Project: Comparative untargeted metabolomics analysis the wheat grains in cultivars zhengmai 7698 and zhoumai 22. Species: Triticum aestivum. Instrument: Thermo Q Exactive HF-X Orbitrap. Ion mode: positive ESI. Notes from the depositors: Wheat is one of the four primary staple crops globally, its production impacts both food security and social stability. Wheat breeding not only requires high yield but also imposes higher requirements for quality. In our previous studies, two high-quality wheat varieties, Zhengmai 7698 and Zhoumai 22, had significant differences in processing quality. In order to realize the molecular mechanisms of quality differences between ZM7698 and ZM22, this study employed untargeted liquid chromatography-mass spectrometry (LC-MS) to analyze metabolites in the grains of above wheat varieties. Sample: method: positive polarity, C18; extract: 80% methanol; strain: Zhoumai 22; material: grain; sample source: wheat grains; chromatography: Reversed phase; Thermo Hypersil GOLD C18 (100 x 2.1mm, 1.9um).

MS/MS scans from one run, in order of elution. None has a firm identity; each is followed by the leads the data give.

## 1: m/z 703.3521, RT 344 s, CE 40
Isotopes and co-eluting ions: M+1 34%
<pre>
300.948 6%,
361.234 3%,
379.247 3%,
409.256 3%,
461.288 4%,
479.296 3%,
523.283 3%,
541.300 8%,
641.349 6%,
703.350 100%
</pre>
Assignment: Neutral losses: C6H10O5 to 541.300, C12H20O10 to 379.247. Formula: undetermined. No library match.

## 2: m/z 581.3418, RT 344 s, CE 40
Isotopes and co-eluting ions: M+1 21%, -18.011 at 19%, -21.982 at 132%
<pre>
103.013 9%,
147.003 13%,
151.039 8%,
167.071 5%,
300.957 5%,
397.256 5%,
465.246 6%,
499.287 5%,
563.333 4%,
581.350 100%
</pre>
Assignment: Neutral losses: H2O to 563.333. Formula: undetermined. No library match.

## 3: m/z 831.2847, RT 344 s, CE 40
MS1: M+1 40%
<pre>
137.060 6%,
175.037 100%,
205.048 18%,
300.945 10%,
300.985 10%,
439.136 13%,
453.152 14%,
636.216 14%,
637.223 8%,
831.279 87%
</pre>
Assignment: Small ions: 137.060 C8H9O2+. Formula: undetermined. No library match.

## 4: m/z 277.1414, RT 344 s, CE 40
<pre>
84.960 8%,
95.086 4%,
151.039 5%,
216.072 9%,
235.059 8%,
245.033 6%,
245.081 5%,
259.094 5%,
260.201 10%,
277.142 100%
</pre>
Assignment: The ion is C14H22NaO4+. A better scan would help confirm this. The spectrum may be mixed.

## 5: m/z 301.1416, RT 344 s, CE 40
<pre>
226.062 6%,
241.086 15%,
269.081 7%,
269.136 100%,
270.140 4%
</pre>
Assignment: Tentative composition C16H22NaO4+. A better scan would help confirm this. The spectrum may be mixed.

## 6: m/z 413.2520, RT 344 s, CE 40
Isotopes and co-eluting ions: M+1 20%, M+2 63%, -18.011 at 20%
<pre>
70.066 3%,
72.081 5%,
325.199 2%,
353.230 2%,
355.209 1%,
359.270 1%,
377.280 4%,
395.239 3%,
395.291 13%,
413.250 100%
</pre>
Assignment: Small ions: 72.081 C4H10N+, 70.066 C4H8N+. Possible markers: 70.066 (proline immonium). Formula: undetermined. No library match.

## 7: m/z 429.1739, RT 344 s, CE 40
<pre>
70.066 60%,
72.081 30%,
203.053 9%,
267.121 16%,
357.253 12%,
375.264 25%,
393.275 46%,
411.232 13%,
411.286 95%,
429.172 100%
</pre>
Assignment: Small ions: 72.081 C4H10N+, 70.066 C4H8N+. Possible markers: 70.066 (proline immonium). Formula: undetermined. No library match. The spectrum may be mixed.

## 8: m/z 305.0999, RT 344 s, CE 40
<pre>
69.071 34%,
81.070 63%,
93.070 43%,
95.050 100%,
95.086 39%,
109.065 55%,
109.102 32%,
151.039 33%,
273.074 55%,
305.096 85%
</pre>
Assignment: Neutral losses: CH4O to 273.074. Small ions: 109.102 C8H13+, 109.065 C7H9O+, 95.086 C7H11+, 95.050 C6H7O+, 93.070 C7H9+, 81.070 C6H9+, 69.071 C5H9+. Formula: undetermined. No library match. The spectrum may be mixed.
